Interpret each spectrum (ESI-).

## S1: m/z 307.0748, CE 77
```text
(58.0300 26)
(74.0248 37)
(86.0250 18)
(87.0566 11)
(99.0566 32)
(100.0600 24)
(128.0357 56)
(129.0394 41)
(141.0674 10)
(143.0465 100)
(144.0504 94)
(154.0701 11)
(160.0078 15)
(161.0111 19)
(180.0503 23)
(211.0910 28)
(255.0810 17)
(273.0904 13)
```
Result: Unassigned. The spectrum may be mixed. Eluted at 11.3 min.

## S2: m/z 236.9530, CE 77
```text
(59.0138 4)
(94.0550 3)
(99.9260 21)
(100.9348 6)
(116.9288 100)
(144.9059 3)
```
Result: Reads as inorganic or metal-containing ion. A better scan would help confirm this. Eluted at 11.3 min.

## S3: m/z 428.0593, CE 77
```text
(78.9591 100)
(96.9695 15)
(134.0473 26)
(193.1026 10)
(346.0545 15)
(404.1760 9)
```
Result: Not annotated. Eluted at 11.3 min.

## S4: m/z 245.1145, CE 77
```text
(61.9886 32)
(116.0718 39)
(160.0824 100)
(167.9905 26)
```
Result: Composition C10H17N2O5-; not identified further. A better scan would help confirm this. Some main peaks are unassigned, so the spectrum may be mixed. Eluted at 11.3 min.

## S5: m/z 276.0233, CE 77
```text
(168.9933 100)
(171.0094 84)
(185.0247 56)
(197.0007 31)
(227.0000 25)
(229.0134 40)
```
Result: Tentative formulas, best first: C14H8ClFNO2- 0.43. Eluted at 11.3 min.

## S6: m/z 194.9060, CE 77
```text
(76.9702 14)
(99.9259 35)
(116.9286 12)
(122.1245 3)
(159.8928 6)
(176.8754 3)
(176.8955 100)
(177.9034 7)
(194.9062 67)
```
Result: Reads as inorganic or metal-containing ion. Eluted at 11.4 min.

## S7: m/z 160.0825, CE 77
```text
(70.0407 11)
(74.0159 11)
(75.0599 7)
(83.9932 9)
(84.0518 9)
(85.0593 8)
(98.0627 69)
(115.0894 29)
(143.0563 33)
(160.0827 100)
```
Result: Neutral losses: NH3 to 143.0563. Eluted at 11.4 min.

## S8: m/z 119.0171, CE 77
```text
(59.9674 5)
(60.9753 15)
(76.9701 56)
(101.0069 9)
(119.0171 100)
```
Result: Best ion formula, uncertain: C4H7O2S-. Eluted at 11.4 min.
Peaks: 60.9753: CHOS-; 76.9701: CHO2S-; 101.0069: C4H5OS-; 119.0171: C4H7O2S- (precursor)

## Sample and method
Mass spectrometer: Thermo Orbitrap Exploris 240
Run type: pooled QC
Sample metadata: material: Bacterial cells
Dataset: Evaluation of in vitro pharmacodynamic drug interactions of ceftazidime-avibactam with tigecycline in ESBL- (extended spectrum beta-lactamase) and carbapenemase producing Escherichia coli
